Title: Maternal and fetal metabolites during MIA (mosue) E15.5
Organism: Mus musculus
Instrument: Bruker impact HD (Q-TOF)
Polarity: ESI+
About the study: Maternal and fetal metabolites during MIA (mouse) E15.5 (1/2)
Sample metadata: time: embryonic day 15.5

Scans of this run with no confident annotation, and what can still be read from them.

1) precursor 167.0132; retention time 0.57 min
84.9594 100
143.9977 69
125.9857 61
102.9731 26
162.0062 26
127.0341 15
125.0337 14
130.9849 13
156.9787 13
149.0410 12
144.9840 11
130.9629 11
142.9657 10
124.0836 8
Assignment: Likely inorganic or metal-containing ion. (p = 0.80)

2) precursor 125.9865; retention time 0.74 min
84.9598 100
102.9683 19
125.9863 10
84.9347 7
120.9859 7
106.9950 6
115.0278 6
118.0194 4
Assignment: Likely inorganic or metal-containing ion. A better scan would help confirm this. (p = 0.68)

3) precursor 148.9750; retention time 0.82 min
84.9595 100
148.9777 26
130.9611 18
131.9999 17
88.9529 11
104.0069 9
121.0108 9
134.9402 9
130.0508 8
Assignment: Reads as iron adduct ion (FeC2H7NO3+). (p = 0.96)

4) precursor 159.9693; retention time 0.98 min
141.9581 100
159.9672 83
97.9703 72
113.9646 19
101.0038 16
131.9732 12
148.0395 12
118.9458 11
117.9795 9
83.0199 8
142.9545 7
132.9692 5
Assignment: Likely inorganic or metal-containing ion. A better scan would help confirm this. (p = 0.73)

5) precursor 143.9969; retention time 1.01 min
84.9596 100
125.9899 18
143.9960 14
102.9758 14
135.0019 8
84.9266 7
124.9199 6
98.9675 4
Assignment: Candidate ion formulas, none certain: C3H8Cl2NO+ (36% of fragment height). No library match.

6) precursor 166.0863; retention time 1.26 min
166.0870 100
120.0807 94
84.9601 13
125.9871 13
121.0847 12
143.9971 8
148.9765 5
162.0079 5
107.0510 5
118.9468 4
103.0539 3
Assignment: Losses from the precursor: CH2O2 to 120.0807. Likely Phenylalanine, NC(Cc1ccccc1)C(=O)O (C9H11NO2, [M+H]+). A better scan would help confirm this. (p = 0.76).
Possible structures for C9H11NO2 [M+H]+ (probability): 0.76 Phenylalanine, NC(Cc1ccccc1)C(=O)O; 0.24 something else

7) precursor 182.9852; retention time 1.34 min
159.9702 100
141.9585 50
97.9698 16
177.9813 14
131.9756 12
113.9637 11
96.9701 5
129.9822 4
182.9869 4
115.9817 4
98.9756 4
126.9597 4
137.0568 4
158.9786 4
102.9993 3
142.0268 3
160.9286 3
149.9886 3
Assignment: Likely inorganic or metal-containing ion. (p = 0.80)

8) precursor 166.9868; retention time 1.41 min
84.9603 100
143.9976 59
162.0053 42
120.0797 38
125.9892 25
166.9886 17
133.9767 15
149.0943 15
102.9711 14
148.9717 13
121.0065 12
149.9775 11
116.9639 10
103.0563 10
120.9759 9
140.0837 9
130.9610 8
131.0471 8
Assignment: Likely inorganic or metal-containing ion. (p = 0.80)

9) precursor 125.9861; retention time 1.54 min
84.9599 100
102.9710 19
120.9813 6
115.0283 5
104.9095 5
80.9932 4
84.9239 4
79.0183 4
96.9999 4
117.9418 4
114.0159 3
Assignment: Likely inorganic or metal-containing ion. A better scan would help confirm this. (p = 0.67)

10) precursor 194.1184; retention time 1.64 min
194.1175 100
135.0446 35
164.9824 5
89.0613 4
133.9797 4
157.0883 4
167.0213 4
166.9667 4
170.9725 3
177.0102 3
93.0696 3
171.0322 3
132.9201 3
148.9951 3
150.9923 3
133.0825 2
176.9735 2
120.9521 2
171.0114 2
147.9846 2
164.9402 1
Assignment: Losses from the precursor: C3H9N to 135.0446. C11H16NO2+; most likely C11H15NO2 as [M+H]+. No structure assigned. A better scan would help confirm this. (p = 0.78)

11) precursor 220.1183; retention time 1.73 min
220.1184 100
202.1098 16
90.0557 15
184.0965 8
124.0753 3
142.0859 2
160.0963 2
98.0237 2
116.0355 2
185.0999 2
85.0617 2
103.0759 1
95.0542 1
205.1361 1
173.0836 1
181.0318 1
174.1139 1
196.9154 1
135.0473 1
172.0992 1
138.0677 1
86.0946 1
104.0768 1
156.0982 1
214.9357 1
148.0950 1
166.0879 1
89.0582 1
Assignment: Losses from the precursor: 2 H2O to 184.0965, C2H4O2 to 160.0963. The ion is C9H18NO5+. Class: Organooxygen compounds. A better scan would help confirm this. (p = 0.98)

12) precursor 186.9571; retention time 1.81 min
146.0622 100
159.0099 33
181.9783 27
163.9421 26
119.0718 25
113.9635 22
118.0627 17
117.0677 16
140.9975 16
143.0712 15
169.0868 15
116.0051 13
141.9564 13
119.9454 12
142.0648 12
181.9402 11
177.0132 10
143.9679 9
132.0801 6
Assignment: Formula: undetermined. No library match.

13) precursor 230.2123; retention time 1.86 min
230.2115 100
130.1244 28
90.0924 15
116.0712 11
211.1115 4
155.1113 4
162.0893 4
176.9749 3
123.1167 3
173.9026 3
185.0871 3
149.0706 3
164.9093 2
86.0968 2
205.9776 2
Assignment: Best ion formula, uncertain: C13H28NO2+.

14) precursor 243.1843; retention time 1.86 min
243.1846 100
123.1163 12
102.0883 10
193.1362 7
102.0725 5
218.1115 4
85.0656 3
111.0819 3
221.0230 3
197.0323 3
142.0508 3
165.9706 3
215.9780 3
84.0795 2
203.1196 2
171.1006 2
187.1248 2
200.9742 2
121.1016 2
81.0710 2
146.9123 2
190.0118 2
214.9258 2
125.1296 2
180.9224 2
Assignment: Formula: undetermined. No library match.

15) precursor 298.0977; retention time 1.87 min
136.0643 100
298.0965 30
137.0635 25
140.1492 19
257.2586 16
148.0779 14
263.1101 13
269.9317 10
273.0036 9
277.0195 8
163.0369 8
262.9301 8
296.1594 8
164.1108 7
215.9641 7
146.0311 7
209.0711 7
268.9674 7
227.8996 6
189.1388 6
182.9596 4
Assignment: [M+H]+ of C11H15N5O3S; a weak lead is 5'-methylthioadenosine, CSCC1OC(n2cnc3c(N)ncnc32)C(O)C1O or something close to it. (p = 0.60).
Possible structures for C11H15N5O3S [M+H]+ (probability): 0.39 5'-methylthioadenosine, CSCC1OC(n2cnc3c(N)ncnc32)C(O)C1O; 0.05 CSC1C(O)C(CO)OC1n1cnc2c(N)ncnc21; 0.04 CC1(n2cnc3c(N)ncnc32)OC(CO)C(O)C1S; 0.52 something else

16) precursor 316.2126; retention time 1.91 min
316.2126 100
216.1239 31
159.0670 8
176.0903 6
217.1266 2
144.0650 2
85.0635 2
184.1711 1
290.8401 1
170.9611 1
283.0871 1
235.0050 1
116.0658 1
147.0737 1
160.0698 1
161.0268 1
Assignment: Best ion formula, uncertain: C16H30NO5+. A better scan would help confirm this.

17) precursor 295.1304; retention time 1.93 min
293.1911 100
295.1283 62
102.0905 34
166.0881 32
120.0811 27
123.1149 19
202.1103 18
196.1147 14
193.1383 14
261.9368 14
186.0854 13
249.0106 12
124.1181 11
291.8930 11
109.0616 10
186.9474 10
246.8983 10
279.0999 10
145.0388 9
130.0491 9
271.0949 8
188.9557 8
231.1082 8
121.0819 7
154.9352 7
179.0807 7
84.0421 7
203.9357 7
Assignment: Losses from the precursor: C5H7NO3 to 166.0881. Best ion formula, uncertain: C14H19N2O5+. A better scan would help confirm this. Much of the strong signal is not assigned to this ion.

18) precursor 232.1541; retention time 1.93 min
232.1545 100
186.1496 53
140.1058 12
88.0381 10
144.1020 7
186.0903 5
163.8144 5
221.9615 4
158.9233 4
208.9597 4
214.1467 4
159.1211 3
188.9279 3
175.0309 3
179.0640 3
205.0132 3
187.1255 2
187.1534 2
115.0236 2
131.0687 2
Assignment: Assigned ions: 144.1020 C7H14NO2+, 140.1058 C8H14NO+, 88.0381 C3H6NO2+. The ion is C11H22NO4+.

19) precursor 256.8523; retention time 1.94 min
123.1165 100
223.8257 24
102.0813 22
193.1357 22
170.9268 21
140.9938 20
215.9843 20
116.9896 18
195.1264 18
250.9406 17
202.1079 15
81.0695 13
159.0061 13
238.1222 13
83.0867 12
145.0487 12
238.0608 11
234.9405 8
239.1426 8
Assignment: Formula: undetermined. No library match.
